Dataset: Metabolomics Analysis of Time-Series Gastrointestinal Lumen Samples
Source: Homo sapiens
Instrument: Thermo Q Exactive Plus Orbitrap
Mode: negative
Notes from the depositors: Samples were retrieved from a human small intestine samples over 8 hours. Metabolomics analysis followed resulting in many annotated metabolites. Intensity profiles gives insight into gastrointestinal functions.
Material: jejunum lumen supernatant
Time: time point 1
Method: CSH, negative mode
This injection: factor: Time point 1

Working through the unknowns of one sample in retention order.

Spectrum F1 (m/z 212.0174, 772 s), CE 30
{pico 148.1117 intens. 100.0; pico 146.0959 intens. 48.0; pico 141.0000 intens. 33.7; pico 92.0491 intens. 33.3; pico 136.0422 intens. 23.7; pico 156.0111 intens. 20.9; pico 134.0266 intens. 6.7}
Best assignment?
Unknown. The spectrum may be mixed.

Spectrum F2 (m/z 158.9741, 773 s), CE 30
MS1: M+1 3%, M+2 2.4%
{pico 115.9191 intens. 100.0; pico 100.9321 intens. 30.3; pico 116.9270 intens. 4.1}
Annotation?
Likely inorganic or metal-containing ion. Estimated probability 0.80.

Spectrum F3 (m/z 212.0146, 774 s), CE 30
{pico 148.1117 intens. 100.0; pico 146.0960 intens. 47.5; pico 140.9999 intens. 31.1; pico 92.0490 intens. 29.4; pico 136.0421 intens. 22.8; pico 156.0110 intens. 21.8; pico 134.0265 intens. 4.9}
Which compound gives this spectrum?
No confident match or formula. The spectrum may be mixed.

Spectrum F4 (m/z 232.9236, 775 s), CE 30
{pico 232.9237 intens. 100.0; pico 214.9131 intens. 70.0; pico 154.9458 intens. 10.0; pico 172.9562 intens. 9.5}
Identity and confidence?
Likely inorganic or metal-containing ion. Estimated probability 0.80.

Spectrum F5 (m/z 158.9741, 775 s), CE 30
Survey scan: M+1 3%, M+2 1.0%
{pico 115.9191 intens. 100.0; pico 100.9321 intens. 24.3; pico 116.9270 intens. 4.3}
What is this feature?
Likely inorganic or metal-containing ion. Estimated probability 0.80.

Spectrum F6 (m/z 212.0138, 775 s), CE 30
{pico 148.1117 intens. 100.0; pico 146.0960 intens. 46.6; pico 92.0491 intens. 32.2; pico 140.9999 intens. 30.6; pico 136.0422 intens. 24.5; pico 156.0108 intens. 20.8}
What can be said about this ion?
Unknown.

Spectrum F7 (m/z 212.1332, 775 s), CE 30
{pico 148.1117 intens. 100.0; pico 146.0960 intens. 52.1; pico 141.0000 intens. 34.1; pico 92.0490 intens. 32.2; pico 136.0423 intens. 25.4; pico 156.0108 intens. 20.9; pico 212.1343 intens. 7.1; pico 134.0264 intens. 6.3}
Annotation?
Unknown. The spectrum may be mixed.

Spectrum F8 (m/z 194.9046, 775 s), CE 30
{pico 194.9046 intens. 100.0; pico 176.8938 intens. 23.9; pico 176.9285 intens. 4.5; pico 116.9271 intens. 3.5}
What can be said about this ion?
Likely inorganic or metal-containing ion. Estimated probability 0.80.

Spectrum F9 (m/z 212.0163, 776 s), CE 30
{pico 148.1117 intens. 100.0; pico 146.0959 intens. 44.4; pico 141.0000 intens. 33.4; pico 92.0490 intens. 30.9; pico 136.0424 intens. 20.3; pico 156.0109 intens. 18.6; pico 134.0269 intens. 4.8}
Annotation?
No annotation. The spectrum may be mixed.

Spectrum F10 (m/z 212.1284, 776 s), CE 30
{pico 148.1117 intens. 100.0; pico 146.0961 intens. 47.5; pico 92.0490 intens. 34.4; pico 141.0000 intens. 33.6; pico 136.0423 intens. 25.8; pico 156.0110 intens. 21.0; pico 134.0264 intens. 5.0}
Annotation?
Losses from the precursor: CH2O2 + H2O to 148.1117. The spectrum may be mixed.

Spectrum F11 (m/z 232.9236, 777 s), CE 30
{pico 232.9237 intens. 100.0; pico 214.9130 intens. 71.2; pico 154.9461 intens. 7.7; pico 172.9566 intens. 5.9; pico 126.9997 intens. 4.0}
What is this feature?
Likely inorganic or metal-containing ion. Estimated probability 0.80.

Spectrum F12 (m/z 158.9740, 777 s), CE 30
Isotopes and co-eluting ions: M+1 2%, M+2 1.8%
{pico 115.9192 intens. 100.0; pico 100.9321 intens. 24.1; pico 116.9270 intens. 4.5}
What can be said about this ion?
Likely inorganic or metal-containing ion. Estimated probability 0.80.

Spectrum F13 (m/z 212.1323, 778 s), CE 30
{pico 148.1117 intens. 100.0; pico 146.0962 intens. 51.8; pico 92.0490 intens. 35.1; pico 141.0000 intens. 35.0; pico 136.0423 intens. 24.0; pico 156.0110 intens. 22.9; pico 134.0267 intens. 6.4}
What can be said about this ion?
No confident match or formula. The spectrum may be mixed.

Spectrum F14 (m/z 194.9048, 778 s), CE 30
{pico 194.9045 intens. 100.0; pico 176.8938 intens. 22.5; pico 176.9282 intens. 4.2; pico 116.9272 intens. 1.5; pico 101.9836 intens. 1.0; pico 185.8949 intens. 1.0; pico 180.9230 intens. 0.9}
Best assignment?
Likely inorganic or metal-containing ion. Estimated probability 0.80.

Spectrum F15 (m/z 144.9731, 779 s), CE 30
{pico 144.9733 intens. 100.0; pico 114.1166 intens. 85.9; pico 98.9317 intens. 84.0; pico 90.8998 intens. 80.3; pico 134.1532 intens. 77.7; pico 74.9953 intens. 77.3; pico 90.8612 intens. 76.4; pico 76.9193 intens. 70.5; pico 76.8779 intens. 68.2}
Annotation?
Likely inorganic or metal-containing ion. Estimated probability 0.65.

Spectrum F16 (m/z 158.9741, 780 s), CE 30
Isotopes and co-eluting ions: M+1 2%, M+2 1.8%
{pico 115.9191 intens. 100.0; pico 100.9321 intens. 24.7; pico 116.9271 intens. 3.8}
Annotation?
Likely inorganic or metal-containing ion. Estimated probability 0.80.

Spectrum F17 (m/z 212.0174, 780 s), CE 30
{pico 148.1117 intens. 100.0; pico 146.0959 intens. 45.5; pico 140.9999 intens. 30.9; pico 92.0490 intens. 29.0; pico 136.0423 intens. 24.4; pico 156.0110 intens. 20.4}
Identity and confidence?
Unassigned. The spectrum may be mixed.

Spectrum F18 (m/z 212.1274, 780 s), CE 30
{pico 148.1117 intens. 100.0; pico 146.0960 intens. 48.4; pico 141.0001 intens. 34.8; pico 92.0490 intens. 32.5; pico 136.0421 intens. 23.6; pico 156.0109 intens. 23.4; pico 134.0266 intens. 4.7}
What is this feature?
No annotation. The spectrum may be mixed.
